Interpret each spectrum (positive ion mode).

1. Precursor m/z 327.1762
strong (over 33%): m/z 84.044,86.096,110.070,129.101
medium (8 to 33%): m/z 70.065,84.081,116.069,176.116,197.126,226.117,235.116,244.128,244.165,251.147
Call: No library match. No formula scored well. Fragments with one fitting formula: 116.069 C5H10NO2+, 86.096 C5H12N+, 84.081 C5H10N+, 70.065 C4H8N+. Often a marker: 86.096 (leucine or isoleucine immonium), 84.081 (lysine or pipecolate immonium); isomers are possible. RT 2.7 min.

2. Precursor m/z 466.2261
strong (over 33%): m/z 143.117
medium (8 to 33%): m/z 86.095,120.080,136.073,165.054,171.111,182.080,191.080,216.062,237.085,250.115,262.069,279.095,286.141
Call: Likely formula C21H31N5O7 ([M+H]+, ion C21H32N5O7+). Class: Polypeptides. A better scan would help confirm this. Estimated probability 0.83. RT 2.7 min.
Candidates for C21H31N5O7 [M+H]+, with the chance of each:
  CC(C)CC(NC(=O)CN)C(=O)NC(CC(N)=O)C(=O)NC(Cc1ccc(O)cc1)C(=O)O (in silico) (0.14)
  CCC(C)C(NC(=O)CN)C(=O)NC(CC(N)=O)C(=O)NC(Cc1ccc(O)cc1)C(=O)O (in silico) (0.03)
  other (0.83)
Peak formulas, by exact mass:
  m/z 250.115 C7H16N5O5+
  m/z 216.062 C7H10N3O5+
  m/z 191.080 C10H11N2O2+
  m/z 182.080 C9H12NO3+
  m/z 136.073 C3H10N3O3+
  m/z 120.080 C8H10N+
  m/z 86.095 C5H12N+

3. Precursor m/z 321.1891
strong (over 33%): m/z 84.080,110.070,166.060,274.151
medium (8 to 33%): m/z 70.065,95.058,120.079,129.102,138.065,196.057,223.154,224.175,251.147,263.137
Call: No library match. No formula scored well. Fragments with one fitting formula: 84.080 C5H10N+, 70.065 C4H8N+. Often a marker: 84.080 (lysine or pipecolate immonium), 70.065 (proline immonium); isomers are possible. RT 2.7 min.

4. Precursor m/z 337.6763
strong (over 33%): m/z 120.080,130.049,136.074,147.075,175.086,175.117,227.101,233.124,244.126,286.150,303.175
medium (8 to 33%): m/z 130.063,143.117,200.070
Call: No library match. No formula scored well. RT 2.7 min.

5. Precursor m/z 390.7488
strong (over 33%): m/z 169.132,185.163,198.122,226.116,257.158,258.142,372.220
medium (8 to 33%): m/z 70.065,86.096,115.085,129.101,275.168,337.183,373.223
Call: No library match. No formula scored well. Fragments with one fitting formula: 115.085 C5H11N2O+, 86.096 C5H12N+, 70.065 C4H8N+. Often a marker: 86.096 (leucine or isoleucine immonium), 70.065 (proline immonium); isomers are possible. RT 2.8 min.

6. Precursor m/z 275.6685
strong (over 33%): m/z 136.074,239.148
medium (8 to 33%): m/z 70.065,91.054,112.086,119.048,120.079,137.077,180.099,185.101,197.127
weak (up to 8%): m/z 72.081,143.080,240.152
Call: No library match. No formula scored well. Fragments with one fitting formula: 72.081 C4H10N+, 70.065 C4H8N+. RT 2.8 min.

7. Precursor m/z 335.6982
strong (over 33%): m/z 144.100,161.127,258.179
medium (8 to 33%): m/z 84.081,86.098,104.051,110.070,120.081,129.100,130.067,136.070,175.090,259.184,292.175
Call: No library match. No formula scored well. Fragments with one fitting formula: 86.098 C5H12N+, 84.081 C5H10N+. RT 2.8 min.

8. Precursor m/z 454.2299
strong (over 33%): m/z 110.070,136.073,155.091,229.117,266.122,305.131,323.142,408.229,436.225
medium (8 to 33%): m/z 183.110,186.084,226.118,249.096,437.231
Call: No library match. No formula scored well. RT 2.8 min.

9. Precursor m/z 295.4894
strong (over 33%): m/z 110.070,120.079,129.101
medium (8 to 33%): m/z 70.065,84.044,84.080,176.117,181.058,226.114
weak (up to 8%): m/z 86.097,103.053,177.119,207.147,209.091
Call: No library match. No formula scored well. Fragments with one fitting formula: 86.097 C5H12N+, 84.080 C5H10N+, 70.065 C4H8N+. Often a marker: 84.080 (lysine or pipecolate immonium); isomers are possible. RT 2.8 min.

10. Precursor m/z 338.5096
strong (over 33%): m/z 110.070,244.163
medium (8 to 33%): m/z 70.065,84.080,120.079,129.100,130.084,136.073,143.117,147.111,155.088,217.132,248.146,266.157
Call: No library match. No formula scored well. Fragments with one fitting formula: 84.080 C5H10N+, 70.065 C4H8N+. Often a marker: 84.080 (lysine or pipecolate immonium), 70.065 (proline immonium); isomers are possible. RT 2.9 min.

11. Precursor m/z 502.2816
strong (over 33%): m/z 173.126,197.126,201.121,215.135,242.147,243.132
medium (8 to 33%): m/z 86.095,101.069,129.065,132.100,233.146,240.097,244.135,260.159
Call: Ion formula probably C22H40N5O8+. A better scan would help confirm this. Estimated probability 0.64. RT 2.9 min.
Peak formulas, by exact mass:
  m/z 260.159 C11H22N3O4+
  m/z 242.147 C6H20N5O5+
  m/z 197.126 C5H17N4O4+
  m/z 129.065 C5H9N2O2+
  m/z 86.095 C5H12N+

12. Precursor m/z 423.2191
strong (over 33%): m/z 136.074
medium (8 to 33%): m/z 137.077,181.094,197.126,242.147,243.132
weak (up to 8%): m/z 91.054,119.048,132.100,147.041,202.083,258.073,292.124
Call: [M+H]+ of C20H30N4O6; a weak lead is Tyr-Gln-Leu, CC(C)CC(NC(=O)C(CCC(N)=O)NC(=O)C(N)Cc1ccc(O)cc1)C(=O)O or something close to it. A better scan would help confirm this. Estimated probability 0.51. RT 2.9 min.
Candidates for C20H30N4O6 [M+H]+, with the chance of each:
  Tyr-Gln-Leu, CC(C)CC(NC(=O)C(CCC(N)=O)NC(=O)C(N)Cc1ccc(O)cc1)C(=O)O (0.28)
  Tyr-Gln-Ile, CCC(C)C(NC(=O)C(CCC(N)=O)NC(=O)C(N)Cc1ccc(O)cc1)C(=O)O (0.09)
  other (0.63)
Peak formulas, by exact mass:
  m/z 202.083 C7H12N3O4+
  m/z 197.126 C5H17N4O4+
  m/z 181.094 C4H13N4O4+
  m/z 147.041 C4H7N2O4+

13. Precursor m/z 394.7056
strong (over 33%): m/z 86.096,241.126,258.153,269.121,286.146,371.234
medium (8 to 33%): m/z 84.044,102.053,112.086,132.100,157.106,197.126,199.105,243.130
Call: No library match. No formula scored well. Fragments with one fitting formula: 102.053 C4H8NO2+, 86.096 C5H12N+. Often a marker: 86.096 (leucine or isoleucine immonium); isomers are possible. RT 2.9 min.

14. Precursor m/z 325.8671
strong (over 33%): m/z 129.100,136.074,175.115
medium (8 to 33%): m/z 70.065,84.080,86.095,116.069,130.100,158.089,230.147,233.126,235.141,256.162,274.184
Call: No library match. No formula scored well. Fragments with one fitting formula: 86.095 C5H12N+, 84.080 C5H10N+, 70.065 C4H8N+. Often a marker: 70.065 (proline immonium); isomers are possible. RT 3.0 min.

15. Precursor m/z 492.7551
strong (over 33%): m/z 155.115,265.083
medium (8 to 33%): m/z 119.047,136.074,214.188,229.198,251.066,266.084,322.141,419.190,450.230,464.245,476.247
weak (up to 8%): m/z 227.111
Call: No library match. No formula scored well. RT 3.0 min.

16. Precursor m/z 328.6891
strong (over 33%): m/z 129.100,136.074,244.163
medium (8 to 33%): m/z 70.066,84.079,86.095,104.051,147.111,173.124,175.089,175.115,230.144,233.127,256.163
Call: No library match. No formula scored well. Fragments with one fitting formula: 86.095 C5H12N+, 84.079 C5H10N+, 70.066 C4H8N+. Often a marker: 86.095 (leucine or isoleucine immonium), 84.079 (lysine or pipecolate immonium), 70.066 (proline immonium); isomers are possible. RT 3.0 min.

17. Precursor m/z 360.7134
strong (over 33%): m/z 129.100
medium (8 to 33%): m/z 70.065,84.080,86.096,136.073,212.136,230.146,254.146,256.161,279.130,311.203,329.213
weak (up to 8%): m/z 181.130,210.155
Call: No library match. No formula scored well. Fragments with one fitting formula: 86.096 C5H12N+, 84.080 C5H10N+, 70.065 C4H8N+. Often a marker: 84.080 (lysine or pipecolate immonium); isomers are possible. RT 3.0 min.

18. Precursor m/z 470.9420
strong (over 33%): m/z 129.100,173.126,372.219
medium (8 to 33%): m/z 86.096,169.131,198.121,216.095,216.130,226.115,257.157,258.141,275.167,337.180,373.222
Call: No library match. No formula scored well. Fragments with one fitting formula: 86.096 C5H12N+. Often a marker: 86.096 (leucine or isoleucine immonium); isomers are possible. RT 3.0 min.

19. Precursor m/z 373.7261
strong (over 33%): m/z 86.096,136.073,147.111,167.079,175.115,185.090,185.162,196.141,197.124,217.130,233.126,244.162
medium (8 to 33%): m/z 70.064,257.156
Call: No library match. No formula scored well. Fragments with one fitting formula: 86.096 C5H12N+, 70.064 C4H8N+. Often a marker: 86.096 (leucine or isoleucine immonium), 70.064 (proline immonium); isomers are possible. RT 3.0 min.

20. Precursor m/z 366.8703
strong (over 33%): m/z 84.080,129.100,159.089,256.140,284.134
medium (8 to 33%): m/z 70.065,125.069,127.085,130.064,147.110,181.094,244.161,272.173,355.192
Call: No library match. No formula scored well. Fragments with one fitting formula: 84.080 C5H10N+, 70.065 C4H8N+. Often a marker: 84.080 (lysine or pipecolate immonium); isomers are possible. RT 3.1 min.

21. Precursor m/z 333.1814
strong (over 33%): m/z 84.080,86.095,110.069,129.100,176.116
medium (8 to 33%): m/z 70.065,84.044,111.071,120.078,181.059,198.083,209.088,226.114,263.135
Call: Ion formula probably C16H26N2NaO4+. This ion alone may not settle the call. Estimated probability 0.54. RT 3.1 min.
Peak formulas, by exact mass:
  m/z 263.135 C12H20N2NaO3+ (loss of C4H6O)
  m/z 209.088 C8H14N2NaO3+
  m/z 181.059 C6H10N2NaO3+
  m/z 120.078 C6H11NNa+
  m/z 86.095 C5H12N+
  m/z 84.080 C5H10N+
  m/z 84.044 C4H6NO+
  m/z 70.065 C4H8N+

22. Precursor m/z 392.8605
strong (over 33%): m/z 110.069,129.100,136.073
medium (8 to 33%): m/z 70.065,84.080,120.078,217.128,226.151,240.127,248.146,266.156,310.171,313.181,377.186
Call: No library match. No formula scored well. Fragments with one fitting formula: 84.080 C5H10N+, 70.065 C4H8N+. Often a marker: 84.080 (lysine or pipecolate immonium); isomers are possible. RT 3.1 min.

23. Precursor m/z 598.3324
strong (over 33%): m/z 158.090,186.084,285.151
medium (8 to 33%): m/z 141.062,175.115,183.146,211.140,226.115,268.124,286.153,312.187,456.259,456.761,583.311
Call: Ion formula probably C25H44N9O8+. This spectrum alone may not be enough to confirm it. Estimated probability 0.53. RT 3.2 min.

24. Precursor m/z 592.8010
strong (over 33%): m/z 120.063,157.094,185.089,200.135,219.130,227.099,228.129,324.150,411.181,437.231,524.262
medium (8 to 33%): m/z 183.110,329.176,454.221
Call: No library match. No formula scored well. RT 3.2 min.

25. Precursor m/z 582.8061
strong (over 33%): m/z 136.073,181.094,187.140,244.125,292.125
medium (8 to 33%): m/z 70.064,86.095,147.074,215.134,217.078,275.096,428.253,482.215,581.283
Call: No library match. No formula scored well. Fragments with one fitting formula: 86.095 C5H12N+, 70.064 C4H8N+. Often a marker: 86.095 (leucine or isoleucine immonium); isomers are possible. RT 3.2 min.

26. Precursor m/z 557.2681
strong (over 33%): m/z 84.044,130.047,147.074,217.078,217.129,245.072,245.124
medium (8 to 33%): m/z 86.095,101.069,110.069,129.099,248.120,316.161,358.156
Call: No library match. No formula scored well. Fragments with one fitting formula: 101.069 C4H9N2O+, 86.095 C5H12N+. Often a marker: 86.095 (leucine or isoleucine immonium); isomers are possible. RT 3.2 min.

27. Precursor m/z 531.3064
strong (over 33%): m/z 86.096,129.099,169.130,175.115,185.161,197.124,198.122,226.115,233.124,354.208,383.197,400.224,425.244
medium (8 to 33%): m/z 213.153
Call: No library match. No formula scored well. Fragments with one fitting formula: 86.096 C5H12N+. Often a marker: 86.096 (leucine or isoleucine immonium); isomers are possible. RT 3.2 min.

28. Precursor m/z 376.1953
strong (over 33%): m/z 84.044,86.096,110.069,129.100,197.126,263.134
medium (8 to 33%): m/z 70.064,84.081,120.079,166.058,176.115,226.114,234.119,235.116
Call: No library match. No formula scored well. Fragments with one fitting formula: 86.096 C5H12N+, 84.081 C5H10N+, 70.064 C4H8N+. Often a marker: 86.096 (leucine or isoleucine immonium); isomers are possible. RT 3.2 min.

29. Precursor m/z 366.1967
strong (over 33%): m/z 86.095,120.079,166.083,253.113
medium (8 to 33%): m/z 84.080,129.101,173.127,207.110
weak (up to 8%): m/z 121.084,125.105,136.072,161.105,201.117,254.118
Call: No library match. No formula scored well. Fragments with one fitting formula: 86.095 C5H12N+, 84.080 C5H10N+. Often a marker: 86.095 (leucine or isoleucine immonium); isomers are possible. RT 3.2 min.

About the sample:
Species: Mus musculus
Instrument: impact
Sample: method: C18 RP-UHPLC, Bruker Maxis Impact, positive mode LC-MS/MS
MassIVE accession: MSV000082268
